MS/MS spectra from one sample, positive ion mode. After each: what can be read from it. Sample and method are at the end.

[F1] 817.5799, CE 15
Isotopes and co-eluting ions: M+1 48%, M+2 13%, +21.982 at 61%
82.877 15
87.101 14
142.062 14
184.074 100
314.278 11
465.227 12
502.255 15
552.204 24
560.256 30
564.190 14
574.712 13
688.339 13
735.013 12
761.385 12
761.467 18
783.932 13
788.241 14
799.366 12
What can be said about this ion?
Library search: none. No formula scored well. RT = 440 s

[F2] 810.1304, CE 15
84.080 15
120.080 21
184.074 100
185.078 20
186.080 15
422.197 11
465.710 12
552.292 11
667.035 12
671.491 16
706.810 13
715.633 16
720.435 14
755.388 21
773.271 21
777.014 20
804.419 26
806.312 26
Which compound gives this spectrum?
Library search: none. No formula scored well. The spectrum may be mixed. RT = 376 s

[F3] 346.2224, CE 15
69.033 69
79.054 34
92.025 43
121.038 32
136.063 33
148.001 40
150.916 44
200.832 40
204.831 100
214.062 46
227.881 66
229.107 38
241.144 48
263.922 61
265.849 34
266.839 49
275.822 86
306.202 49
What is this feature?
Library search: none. No formula scored well. RT = 196 s

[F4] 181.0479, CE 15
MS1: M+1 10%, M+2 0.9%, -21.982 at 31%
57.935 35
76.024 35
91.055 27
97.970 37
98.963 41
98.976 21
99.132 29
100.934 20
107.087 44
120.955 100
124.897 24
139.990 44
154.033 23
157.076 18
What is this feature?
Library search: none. No formula scored well. RT = 255 s

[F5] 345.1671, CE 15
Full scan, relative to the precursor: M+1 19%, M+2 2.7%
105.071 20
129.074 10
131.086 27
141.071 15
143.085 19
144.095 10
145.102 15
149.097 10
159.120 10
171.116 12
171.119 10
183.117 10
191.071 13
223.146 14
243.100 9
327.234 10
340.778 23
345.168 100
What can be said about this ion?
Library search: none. No formula scored well. RT = 493 s

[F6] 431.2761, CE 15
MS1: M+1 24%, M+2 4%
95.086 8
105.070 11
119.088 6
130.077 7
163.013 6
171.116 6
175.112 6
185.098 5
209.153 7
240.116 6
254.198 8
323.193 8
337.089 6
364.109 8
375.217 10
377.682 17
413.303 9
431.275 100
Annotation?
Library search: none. No formula scored well. Losses from the precursor: C4H8 to 375.217. RT = 440 s

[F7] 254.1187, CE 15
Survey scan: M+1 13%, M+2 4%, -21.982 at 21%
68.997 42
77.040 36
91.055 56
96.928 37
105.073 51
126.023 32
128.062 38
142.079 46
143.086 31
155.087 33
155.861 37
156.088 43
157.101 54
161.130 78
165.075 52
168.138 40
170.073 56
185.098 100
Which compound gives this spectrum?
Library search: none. No formula scored well. RT = 424 s

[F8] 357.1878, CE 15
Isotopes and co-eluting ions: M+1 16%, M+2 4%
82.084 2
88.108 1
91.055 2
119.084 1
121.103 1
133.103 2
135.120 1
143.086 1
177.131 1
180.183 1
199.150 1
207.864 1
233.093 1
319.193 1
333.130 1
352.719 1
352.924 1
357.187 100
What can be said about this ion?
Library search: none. No formula scored well. RT = 463 s

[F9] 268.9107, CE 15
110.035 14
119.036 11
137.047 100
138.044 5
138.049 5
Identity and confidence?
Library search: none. No formula scored well. The spectrum may be mixed. RT = 89 s

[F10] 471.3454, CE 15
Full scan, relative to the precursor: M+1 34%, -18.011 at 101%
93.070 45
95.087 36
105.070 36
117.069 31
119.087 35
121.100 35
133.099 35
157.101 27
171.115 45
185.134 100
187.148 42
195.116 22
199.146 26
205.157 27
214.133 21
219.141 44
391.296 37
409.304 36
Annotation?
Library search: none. No formula scored well. RT = 462 s

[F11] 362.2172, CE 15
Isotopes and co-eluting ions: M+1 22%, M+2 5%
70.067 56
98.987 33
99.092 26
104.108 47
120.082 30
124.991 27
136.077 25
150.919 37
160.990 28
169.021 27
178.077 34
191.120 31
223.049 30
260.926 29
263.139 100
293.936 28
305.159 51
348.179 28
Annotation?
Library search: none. No formula scored well. RT = 133 s

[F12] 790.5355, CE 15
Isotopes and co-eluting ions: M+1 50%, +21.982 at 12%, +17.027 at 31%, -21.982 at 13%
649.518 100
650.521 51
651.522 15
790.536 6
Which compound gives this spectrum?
The ion is C45H77NO8P+. RT = 503 s

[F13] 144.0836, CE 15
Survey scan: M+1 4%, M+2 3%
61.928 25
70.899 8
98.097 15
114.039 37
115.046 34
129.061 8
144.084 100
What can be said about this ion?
The ion is C7H14NS+. This scan alone may not settle the call. RT = 141 s

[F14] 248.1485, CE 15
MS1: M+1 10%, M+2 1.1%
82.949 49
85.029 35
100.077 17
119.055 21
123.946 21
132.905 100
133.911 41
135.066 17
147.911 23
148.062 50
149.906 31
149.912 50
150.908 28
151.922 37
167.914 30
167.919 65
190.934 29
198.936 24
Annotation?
Tentative composition C11H22NO5+. This scan alone may not settle the call. Some main peaks are unassigned, so the spectrum may be mixed. RT = 74 s

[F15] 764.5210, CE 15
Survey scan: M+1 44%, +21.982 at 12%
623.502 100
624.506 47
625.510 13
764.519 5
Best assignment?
The ion is C43H75NO8P+. RT = 416 s

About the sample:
MS platform: Waters SYNAPT G2-S
